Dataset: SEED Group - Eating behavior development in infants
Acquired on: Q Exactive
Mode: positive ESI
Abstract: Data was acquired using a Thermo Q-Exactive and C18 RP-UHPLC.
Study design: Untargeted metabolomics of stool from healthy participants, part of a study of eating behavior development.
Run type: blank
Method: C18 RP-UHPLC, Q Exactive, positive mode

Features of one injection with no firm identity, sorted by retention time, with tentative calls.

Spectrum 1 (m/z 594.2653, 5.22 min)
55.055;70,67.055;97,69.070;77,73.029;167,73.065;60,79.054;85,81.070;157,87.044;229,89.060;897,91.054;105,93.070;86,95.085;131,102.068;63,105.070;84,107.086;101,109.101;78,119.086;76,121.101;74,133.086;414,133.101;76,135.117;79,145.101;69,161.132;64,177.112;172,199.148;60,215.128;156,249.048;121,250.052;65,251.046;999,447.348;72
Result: Small ions: 161.132 C12H17+, 145.101 C11H13+, 135.117 C10H15+, 121.101 C9H13+, 119.086 C9H11+, 109.101 C8H13+, 107.086 C8H11+, 105.070 C8H9+, 95.085 C7H11+, 93.070 C7H9+, 91.054 C7H7+, 89.060 C4H9O2+, 87.044 C4H7O2+, 81.070 C6H9+, 79.054 C6H7+, 73.065 C4H9O+, 73.029 C3H5O2+, 69.070 C5H9+, 67.055 C5H7+, 55.055 C4H7+. Often a marker: 89.060 (polyethylene glycol unit); isomers are possible. No confident formula. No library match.

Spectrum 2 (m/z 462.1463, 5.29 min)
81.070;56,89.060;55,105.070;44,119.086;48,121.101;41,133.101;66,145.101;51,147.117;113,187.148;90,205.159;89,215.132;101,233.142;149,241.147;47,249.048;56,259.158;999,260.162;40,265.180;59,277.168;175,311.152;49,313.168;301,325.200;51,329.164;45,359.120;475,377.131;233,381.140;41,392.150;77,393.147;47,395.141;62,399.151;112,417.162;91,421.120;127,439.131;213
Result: Small ions: 147.117 C11H15+, 145.101 C11H13+, 89.060 C4H9O2+, 81.070 C6H9+. No confident formula. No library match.

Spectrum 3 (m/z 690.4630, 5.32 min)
89.060;188 C4H9O2+ (*CCOCCO),133.086;105,171.138;999 C10H19O2+ (*CCOC(=O)CCCCCCC)
Result: [M+NH4]+ of C32H64O14, probably CCCCCCCC(=O)OCCOCCOCCOCCOCCOCCOCCOCCOCCOCCOCCOCCO. Likely class: Fatty Acyls.
Possible structures for C32H64O14 [M+NH4]+ (probability): 0.76 CCCCCCCC(=O)OCCOCCOCCOCCOCCOCCOCCOCCOCCOCCOCCOCCO; 0.24 something else

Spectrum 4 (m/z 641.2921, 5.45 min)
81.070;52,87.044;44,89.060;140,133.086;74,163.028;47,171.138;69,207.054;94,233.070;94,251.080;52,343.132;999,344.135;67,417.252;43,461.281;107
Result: Small ions: 171.138 C10H19O2+, 89.060 C4H9O2+, 81.070 C6H9+. No confident formula. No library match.

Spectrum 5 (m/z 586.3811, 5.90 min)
87.044;57 C4H7O2+,89.060;204 C4H9O2+,103.075;45 C5H11O2+,133.086;101,171.138;676 C10H19O2+,199.169;999 C12H23O2+,200.173;47
Result: Tentative composition C27H56NO12+. The call may need more than this one scan.

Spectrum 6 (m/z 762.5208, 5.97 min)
89.060;203 C4H9O2+ (*CCOCCO),133.086;110,199.169;999 C12H23O2+ (*CCOC(=O)CCCCCCCCC),200.173;51
Result: [M+NH4]+ of C36H72O15, probably CCCCCCCCCC(=O)OCCOCCOCCOCCOCCOCCOCCOCCOCCOCCOCCOCCOCCO. Likely class: Fatty Acyls.
Possible structures for C36H72O15 [M+NH4]+ (probability): 0.73 CCCCCCCCCC(=O)OCCOCCOCCOCCOCCOCCOCCOCCOCCOCCOCCOCCOCCO; 0.27 something else

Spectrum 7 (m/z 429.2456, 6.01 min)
57.070;13 C4H9+,67.055;14 C5H7+,71.086;10 C5H11+,79.054;8 C6H7+,81.070;23 C6H9+,87.044;14 C4H7O2+,89.060;21 C4H9O2+,91.054;11 C7H7+,93.070;19 C7H9+,95.086;29 C7H11+,105.070;14 C8H9+,107.086;18 C8H11+,109.101;17 C8H13+,119.086;19 C9H11+,121.101;19 C9H13+,123.117;8 C9H15+,133.086;8,133.101;22,135.117;15 C10H15+,147.117;14 C11H15+,149.132;10 C11H17+,159.117;8 C12H15+,161.133;12 C12H17+,175.148;16 C13H19+,189.164;20 C14H21+,199.169;77 C12H23O2+,215.180;15 C16H23+,227.201;9 C14H27O2+,233.190;40 C16H25O+,249.185;10,275.110;101 C10H20NaO7+,293.211;16 C18H29O3+,353.231;12 C20H33O5+ (H5NaO3 lost),371.241;28 C18H36NaO6+ (C2H2O2 lost),403.164;12,429.246;999 precursor
Result: Tentatively CCCCCCCCCC(=O)OCCOCCOCCOCCOCC(=O)O (C20H38O8, [M+Na]+).
Possible structures for C20H38O8 [M+Na]+ (probability): 0.55 CCCCCCCCCC(=O)OCCOCCOCCOCCOCC(=O)O; 0.45 something else

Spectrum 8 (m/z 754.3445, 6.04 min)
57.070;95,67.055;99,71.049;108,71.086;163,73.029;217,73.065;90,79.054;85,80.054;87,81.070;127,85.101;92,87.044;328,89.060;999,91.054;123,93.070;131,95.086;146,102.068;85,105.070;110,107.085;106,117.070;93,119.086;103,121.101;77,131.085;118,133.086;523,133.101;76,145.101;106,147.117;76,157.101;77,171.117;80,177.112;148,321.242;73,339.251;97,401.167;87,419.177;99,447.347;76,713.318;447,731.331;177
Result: Small ions: 171.117 C13H15+, 157.101 C12H13+, 147.117 C11H15+, 145.101 C11H13+, 131.085 C10H11+, 121.101 C9H13+, 119.086 C9H11+, 117.070 C9H9+, 107.085 C8H11+, 105.070 C8H9+, 95.086 C7H11+, 93.070 C7H9+, 91.054 C7H7+, 89.060 C4H9O2+, 87.044 C4H7O2+, 85.101 C6H13+, 81.070 C6H9+, 79.054 C6H7+, 73.065 C4H9O+, 73.029 C3H5O2+, 71.086 C5H11+, 71.049 C4H7O+, 67.055 C5H7+, 57.070 C4H9+. Often a marker: 89.060 (polyethylene glycol unit); isomers are possible. Tentative formulas, best first: C40H52NO13+ (95% of fragment height). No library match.

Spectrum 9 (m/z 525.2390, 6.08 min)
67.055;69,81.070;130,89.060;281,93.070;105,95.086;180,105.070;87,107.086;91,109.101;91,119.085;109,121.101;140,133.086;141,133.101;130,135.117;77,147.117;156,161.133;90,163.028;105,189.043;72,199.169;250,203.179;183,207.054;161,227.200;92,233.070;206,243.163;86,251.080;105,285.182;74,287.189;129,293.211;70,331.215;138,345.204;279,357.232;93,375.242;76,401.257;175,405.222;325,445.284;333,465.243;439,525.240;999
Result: Small ions: 161.133 C12H17+, 147.117 C11H15+, 135.117 C10H15+, 121.101 C9H13+, 119.085 C9H11+, 109.101 C8H13+, 107.086 C8H11+, 105.070 C8H9+, 95.086 C7H11+, 93.070 C7H9+, 89.060 C4H9O2+, 81.070 C6H9+, 67.055 C5H7+. Often a marker: 89.060 (polyethylene glycol unit); isomers are possible. No confident formula. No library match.

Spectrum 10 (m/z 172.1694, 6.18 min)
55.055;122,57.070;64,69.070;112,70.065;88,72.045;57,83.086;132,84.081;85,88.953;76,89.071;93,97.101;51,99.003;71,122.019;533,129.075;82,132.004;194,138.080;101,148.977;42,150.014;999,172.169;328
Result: Composition C10H22NO+; not identified further. Some main peaks are unassigned, so the spectrum may be mixed.

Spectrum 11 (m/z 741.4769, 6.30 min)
57.070;233 C4H9+,71.086;218 C5H11+,73.065;77 C4H9O+,85.101;178 C6H13+,87.044;93 C4H7O2+,89.060;999 C4H9O2+,117.091;72 C6H13O2+,133.086;470,177.112;137,627.468;58,644.495;86
Result: Tentative composition C32H73N2O14S+. This ion alone may not settle the call.

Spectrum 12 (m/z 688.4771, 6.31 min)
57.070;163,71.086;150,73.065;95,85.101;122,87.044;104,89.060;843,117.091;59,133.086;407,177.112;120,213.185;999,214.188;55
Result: Small ions: 117.091 C6H13O2+, 89.060 C4H9O2+, 87.044 C4H7O2+, 85.101 C6H13+, 73.065 C4H9O+, 71.086 C5H11+, 57.070 C4H9+. Often a marker: 89.060 (polyethylene glycol unit); isomers are possible. Tentative formulas, best first: C40H66NO8+ (96% of fragment height). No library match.

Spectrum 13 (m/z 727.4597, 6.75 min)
57.070;27 C4H9+,71.086;30 C5H11+,73.029;20 C3H5O2+,73.065;21 C4H9O+,81.070;17 C6H9+,85.101;18 C6H13+,87.044;64 C4H7O2+,89.060;141 C4H9O2+,91.054;17 C7H7+,111.042;68 C4H8NaO2+,121.065;24 C8H9O+,127.037;34 C4H8NaO3+,133.086;75,141.052;19 C5H10NaO3+,155.068;55 C6H12NaO3+,156.076;18,171.063;39 C6H12NaO4+,171.138;29 C10H19O2+,177.112;27,185.078;17 C7H14NaO4+,199.094;67 C8H16NaO4+,200.102;20,215.089;27 C8H16NaO5+,227.126;20 C10H20NaO4+,227.201;18 C14H27O2+,243.120;36 C10H20NaO5+,271.150;29,287.146;46 C12H24NaO6+,331.173;18 C14H28NaO7+,375.198;29 C16H32NaO8+,385.179;30,386.181;22,463.252;20 C20H40NaO10+,479.247;16,641.350;18 C31H54NaO12+ (C6H14 lost),727.461;999 precursor
Result: Tentative composition C37H68NaO12+.
Possible structures for C37H68O12 [M+Na]+ (probability): 0.14 CCCCCCC(C)(C)c1ccc(OCCOCCOCCOCCOCCOCCOCCOCCOCCOCCOCCO)cc1; 0.06 CCCCCCCCCc1ccc(OCCOCCOCCOCCOCCOCCOCCOCCOCCOCCOCCO)cc1; 0.80 something else

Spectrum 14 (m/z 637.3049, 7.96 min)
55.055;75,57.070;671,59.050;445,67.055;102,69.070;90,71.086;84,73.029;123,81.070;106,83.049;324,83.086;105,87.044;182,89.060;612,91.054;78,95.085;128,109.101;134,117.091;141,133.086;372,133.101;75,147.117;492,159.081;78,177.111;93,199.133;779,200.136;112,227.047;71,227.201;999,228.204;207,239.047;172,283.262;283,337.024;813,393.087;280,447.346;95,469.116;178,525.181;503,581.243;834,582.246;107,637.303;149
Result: Mass differences fit C4H8 to 581.243. Small ions: 147.117 C11H15+, 117.091 C6H13O2+, 109.101 C8H13+, 95.085 C7H11+, 91.054 C7H7+, 89.060 C4H9O2+, 87.044 C4H7O2+, 83.086 C6H11+, 83.049 C5H7O+, 81.070 C6H9+, 73.029 C3H5O2+, 71.086 C5H11+, 69.070 C5H9+, 67.055 C5H7+, 59.050 C3H7O+, 57.070 C4H9+, 55.055 C4H7+. Often a marker: 89.060 (polyethylene glycol unit); isomers are possible. No confident formula. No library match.

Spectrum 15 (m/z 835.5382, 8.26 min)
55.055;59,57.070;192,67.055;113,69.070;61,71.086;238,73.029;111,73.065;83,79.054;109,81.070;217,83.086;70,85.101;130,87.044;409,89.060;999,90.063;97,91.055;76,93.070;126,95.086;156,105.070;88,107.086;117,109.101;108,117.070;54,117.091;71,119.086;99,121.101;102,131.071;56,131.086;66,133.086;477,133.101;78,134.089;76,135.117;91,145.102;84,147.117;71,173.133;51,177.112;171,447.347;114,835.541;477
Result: Small ions: 173.133 C13H17+, 147.117 C11H15+, 135.117 C10H15+, 131.086 C10H11+, 131.071 C6H11O3+, 121.101 C9H13+, 119.086 C9H11+, 117.091 C6H13O2+, 117.070 C9H9+, 109.101 C8H13+, 107.086 C8H11+, 105.070 C8H9+, 95.086 C7H11+, 93.070 C7H9+, 91.055 C7H7+, 89.060 C4H9O2+, 87.044 C4H7O2+, 85.101 C6H13+, 83.086 C6H11+, 81.070 C6H9+, 79.054 C6H7+, 73.065 C4H9O+, 73.029 C3H5O2+, 71.086 C5H11+, 69.070 C5H9+, 67.055 C5H7+, 57.070 C4H9+. Often a marker: 89.060 (polyethylene glycol unit); isomers are possible. No confident formula. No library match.

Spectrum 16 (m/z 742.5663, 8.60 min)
89.060;170 C4H9O2+,133.086;95,171.138;249 C10H19O2+,172.141;99,227.201;184 C14H27O2+,228.204;122,311.294;999 C20H39O2+,312.297;82
Result: Tentative composition C38H80NO12+.
Possible structures for C38H76O12 [M+NH4]+ (probability): 0.50 CCCCCCCCCCCCCCCCCC(=O)OCCOCCOCCOCCOCCOCCOCCOCCOCCOCCO; 0.50 something else

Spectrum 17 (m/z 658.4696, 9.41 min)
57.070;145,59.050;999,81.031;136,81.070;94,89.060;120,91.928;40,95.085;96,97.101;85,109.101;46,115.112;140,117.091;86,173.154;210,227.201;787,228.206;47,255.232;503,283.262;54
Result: Small ions: 173.154 C10H21O2+, 117.091 C6H13O2+, 115.112 C7H15O+, 97.101 C7H13+, 95.085 C7H11+, 89.060 C4H9O2+, 81.070 C6H9+, 59.050 C3H7O+, 57.070 C4H9+. Tentative formulas, best first: C39H64NO7+ (84% of fragment height). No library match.
